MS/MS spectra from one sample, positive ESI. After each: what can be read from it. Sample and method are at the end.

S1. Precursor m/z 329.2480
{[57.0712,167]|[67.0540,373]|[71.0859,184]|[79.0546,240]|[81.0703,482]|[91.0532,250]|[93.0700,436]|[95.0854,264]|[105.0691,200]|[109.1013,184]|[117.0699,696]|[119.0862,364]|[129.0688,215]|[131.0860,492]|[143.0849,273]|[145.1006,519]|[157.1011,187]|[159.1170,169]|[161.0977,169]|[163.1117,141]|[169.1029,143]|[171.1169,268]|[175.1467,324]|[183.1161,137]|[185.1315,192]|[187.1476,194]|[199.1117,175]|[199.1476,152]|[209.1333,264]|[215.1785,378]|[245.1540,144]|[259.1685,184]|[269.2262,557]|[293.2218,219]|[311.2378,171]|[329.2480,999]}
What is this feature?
Likely the lipid FA 22:5;O (C22H34O3, [M+H-H2O]+). Estimated probability 0.79.
Annotated peaks: 67.0540 = C5H7+; 71.0859 = C5H11+; 79.0546 = C6H7+; 81.0703 = C6H9+; 91.0532 = C7H7+; 93.0700 = C7H9+; 95.0854 = C7H11+; 105.0691 = C8H9+; 109.1013 = C8H13+; 117.0699 = C9H9+; 119.0862 = C9H11+; 129.0688 = C10H9+; 131.0860 = C10H11+ (C12H22O2 lost); 143.0849 = C11H11+ (C11H22O2 lost); 145.1006 = C11H13+ (C11H20O2 lost); 157.1011 = C12H13+ (C10H20O2 lost); 159.1170 = C12H15+ (C10H18O2 lost); 163.1117 = C11H15O+ (C11H18O lost); 171.1169 = C13H15+ (C9H18O2 lost); 183.1161 = C14H15+ (C8H18O2 lost); 185.1315 = C14H17+ (C8H16O2 lost); 187.1476 = C14H19+ (C8H14O2 lost); 199.1117 = C14H15O+ (C8H18O lost); 199.1476 = C15H19+ (C7H14O2 lost); 215.1785 = C16H23+ (C6H10O2 lost); 245.1540 = C16H21O2+ (C6H12 lost); 259.1685 = C17H23O2+ (C5H10 lost); 269.2262 = C20H29+ (C2H4O2 lost); 329.2480 = precursor

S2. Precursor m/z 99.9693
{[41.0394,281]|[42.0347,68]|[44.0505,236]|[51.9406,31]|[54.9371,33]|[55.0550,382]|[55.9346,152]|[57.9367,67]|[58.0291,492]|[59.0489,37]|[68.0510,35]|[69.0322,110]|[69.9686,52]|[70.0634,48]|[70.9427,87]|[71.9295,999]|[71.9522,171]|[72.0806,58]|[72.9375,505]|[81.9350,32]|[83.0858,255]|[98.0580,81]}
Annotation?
No annotation.

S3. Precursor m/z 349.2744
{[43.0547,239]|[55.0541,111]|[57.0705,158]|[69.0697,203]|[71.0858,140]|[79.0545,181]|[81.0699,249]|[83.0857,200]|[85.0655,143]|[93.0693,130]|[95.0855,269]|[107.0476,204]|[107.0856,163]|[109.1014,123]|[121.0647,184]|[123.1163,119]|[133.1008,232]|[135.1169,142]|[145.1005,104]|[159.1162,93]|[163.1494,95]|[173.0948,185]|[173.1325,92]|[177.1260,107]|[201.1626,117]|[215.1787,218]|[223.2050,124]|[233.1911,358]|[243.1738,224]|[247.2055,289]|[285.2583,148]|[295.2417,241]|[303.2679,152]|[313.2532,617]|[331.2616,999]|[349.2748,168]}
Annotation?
The ion is C22H37O3+. Estimated probability 1.00.
Ranked candidates for C22H38O4 [M+H-H2O]+: 7-[2-(3-hydroxydec-1-enyl)-5-oxocyclopentyl]heptanoic acid, CCCCCCCC(O)C=CC1CCC(=O)C1CCCCCCC(=O)O: 0.12; CCCCCC(O)C=CC1CCC(=O)C1CCCCC(C)(C)CC(=O)O: 0.08; none of these: 0.80
Annotated peaks: 43.0547 = C3H7+; 55.0541 = C4H7+; 57.0705 = C4H9+; 69.0697 = C5H9+; 71.0858 = C5H11+; 79.0545 = C6H7+; 81.0699 = C6H9+; 83.0857 = C6H11+; 85.0655 = C5H9O+; 93.0693 = C7H9+; 95.0855 = C7H11+; 107.0856 = C8H11+; 109.1014 = C8H13+; 121.0647 = C8H9O+; 123.1163 = C9H15+; 133.1008 = C10H13+; 135.1169 = C10H15+; 145.1005 = C11H13+; 159.1162 = C12H15+ (C10H22O3 lost); 173.1325 = C13H17+ (C9H20O3 lost); 215.1787 = C16H23+ (C6H14O3 lost); 223.2050 = C15H27O+ (C7H10O2 lost); 247.2055 = C17H27O+ (C5H10O2 lost); 285.2583 = C21H33+ (CH2O2 + H2O lost); 295.2417 = C22H31+ (3 H2O lost); 303.2679 = C21H35O+ (CH2O2 lost); 313.2532 = C22H33O+ (2 H2O lost); 349.2748 = precursor

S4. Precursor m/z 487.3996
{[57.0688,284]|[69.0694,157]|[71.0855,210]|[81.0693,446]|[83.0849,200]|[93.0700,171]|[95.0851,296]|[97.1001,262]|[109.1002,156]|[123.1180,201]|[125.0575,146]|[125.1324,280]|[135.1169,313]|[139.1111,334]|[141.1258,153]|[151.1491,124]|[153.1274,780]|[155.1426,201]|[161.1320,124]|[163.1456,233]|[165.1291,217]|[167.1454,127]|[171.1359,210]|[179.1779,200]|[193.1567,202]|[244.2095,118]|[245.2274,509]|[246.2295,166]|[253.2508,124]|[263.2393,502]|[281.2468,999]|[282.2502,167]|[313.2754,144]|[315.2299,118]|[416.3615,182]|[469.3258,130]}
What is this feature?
Likely formula C28H54O6 ([M+H]+, ion C28H55O6+).

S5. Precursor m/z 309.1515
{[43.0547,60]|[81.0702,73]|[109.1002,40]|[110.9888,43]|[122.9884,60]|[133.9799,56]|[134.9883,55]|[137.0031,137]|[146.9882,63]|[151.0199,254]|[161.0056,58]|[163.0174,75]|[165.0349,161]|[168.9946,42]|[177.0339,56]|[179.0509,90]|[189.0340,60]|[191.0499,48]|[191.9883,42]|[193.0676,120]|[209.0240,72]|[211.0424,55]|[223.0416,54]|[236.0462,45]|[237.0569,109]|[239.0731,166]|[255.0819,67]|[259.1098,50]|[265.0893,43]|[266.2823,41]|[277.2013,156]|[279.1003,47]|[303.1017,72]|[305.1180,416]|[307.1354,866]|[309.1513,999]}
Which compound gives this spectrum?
Small ions: 81.0702 C6H9+, 43.0547 C3H7+.

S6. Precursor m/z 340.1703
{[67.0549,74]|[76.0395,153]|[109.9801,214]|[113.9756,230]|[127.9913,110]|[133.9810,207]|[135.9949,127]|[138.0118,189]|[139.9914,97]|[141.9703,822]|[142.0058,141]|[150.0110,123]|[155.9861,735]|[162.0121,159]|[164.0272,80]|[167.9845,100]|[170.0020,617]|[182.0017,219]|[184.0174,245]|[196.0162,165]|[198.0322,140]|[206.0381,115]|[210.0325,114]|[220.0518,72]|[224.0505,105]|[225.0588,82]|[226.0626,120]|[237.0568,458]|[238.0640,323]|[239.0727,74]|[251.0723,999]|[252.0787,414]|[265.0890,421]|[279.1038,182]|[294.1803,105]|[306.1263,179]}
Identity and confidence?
Small ions: 76.0395 C2H6NO2+.

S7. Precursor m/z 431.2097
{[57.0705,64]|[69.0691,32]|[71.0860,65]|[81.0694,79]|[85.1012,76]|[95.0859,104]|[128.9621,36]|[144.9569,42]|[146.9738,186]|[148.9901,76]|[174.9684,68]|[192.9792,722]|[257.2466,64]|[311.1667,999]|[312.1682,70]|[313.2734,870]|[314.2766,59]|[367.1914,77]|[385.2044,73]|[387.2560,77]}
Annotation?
Small ions: 95.0859 C7H11+, 85.1012 C6H13+, 81.0694 C6H9+, 71.0860 C5H11+.

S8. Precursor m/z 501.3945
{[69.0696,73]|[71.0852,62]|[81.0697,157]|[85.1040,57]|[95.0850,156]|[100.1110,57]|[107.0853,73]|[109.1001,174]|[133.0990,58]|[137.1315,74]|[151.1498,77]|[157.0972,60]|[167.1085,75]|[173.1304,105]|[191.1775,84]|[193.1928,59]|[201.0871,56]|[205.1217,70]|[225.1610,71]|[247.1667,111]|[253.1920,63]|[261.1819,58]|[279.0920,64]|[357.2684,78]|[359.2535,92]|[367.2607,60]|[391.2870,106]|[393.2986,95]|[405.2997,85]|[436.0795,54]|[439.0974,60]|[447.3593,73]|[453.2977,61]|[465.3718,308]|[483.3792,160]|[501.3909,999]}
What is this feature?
Ion formula probably C32H53O4+.

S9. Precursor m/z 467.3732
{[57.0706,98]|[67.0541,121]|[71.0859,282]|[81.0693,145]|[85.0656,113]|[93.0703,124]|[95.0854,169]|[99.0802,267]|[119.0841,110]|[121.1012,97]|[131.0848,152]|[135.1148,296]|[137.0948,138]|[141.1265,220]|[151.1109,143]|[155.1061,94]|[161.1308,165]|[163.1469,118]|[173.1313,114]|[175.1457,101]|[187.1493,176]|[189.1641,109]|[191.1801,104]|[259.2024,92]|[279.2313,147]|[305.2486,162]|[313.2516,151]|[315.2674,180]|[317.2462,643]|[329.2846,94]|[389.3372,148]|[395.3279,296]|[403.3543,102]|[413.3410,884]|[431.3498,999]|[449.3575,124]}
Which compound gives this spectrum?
The ion is C28H51O5+.

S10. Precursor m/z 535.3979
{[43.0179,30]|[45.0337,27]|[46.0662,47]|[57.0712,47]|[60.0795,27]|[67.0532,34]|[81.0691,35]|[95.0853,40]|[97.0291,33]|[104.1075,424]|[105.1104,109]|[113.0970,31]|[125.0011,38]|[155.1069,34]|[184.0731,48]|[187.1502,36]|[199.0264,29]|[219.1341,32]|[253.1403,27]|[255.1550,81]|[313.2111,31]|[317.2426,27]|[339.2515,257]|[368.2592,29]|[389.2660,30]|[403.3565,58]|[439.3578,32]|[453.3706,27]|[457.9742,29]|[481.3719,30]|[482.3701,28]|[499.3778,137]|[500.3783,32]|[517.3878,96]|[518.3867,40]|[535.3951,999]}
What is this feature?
Tentatively the lipid LPC O-20:2 (C28H56NO6P, [M+H]+). What was isolated is the M+1 isotope of that ion. Estimated probability 0.64.

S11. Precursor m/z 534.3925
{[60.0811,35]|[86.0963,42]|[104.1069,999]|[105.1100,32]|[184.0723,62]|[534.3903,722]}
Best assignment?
Likely the lipid LPC O-20:2 (C28H56NO6P, [M+H]+). Estimated probability 0.83.
Annotated peaks: 86.0963 = C5H12N+; 104.1069 = C5H14NO+; 184.0723 = C5H15NO4P+; 534.3903 = precursor

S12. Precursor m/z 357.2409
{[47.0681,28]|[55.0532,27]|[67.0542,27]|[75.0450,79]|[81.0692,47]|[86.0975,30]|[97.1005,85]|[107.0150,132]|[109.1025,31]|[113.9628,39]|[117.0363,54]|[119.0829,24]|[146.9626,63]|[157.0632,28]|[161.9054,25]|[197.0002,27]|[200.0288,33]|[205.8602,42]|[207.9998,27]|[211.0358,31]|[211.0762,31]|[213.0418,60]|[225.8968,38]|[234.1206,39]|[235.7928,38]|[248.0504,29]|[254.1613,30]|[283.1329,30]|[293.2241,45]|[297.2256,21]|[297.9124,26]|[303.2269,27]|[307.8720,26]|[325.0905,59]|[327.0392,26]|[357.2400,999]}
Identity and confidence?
Losses from the precursor: CH2O2 + H2O to 293.2241. Small ions: 67.0542 C5H7+.

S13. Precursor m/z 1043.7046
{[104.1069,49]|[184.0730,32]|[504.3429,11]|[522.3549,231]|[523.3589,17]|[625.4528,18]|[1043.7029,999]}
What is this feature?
The ion is C52H105N2O14P2+.

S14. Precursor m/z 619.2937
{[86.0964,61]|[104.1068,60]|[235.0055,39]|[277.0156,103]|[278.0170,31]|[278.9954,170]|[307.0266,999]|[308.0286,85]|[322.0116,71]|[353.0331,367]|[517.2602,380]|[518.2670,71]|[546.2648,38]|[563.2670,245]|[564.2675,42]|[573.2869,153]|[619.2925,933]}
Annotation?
Losses from the precursor: CH2O2 to 573.2869. Small ions: 104.1068 C5H14NO+, 86.0964 C5H12N+.

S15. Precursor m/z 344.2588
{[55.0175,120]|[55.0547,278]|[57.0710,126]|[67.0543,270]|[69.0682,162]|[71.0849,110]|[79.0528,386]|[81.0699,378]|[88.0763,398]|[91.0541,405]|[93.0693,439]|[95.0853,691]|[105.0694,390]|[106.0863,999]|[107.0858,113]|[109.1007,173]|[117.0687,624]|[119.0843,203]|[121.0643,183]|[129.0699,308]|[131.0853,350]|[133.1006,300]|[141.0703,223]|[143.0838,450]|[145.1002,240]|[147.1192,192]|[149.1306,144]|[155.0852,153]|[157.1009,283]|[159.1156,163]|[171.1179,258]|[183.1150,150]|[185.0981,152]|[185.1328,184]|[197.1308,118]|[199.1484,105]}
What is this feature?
Small ions: 157.1009 C12H13+, 155.0852 C12H11+, 141.0703 C11H9+, 133.1006 C10H13+, 131.0853 C10H11+, 129.0699 C10H9+, 121.0643 C8H9O+, 109.1007 C8H13+, 107.0858 C8H11+, 106.0863 C4H12NO2+, 105.0694 C8H9+, 95.0853 C7H11+, 93.0693 C7H9+, 91.0541 C7H7+, 81.0699 C6H9+, 67.0543 C5H7+, 55.0547 C4H7+, 55.0175 C3H3O+.

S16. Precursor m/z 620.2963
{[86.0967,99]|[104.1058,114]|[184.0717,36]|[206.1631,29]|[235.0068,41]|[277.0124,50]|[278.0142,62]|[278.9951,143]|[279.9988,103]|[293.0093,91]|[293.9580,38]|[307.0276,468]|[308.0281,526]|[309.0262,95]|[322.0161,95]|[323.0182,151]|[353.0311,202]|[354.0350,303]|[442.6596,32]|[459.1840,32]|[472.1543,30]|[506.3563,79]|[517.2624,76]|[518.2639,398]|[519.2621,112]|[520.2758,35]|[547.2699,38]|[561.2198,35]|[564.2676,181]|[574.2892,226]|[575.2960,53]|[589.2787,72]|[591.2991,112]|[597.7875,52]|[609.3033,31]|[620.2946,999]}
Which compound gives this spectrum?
Losses from the precursor: CH2O2 to 574.2892. Small ions: 86.0967 C5H12N+.

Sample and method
Organism or sample type: Homo sapiens
Instrument: 6545 Q-TOF LC/MS
Dose: 10 uL injection
Title: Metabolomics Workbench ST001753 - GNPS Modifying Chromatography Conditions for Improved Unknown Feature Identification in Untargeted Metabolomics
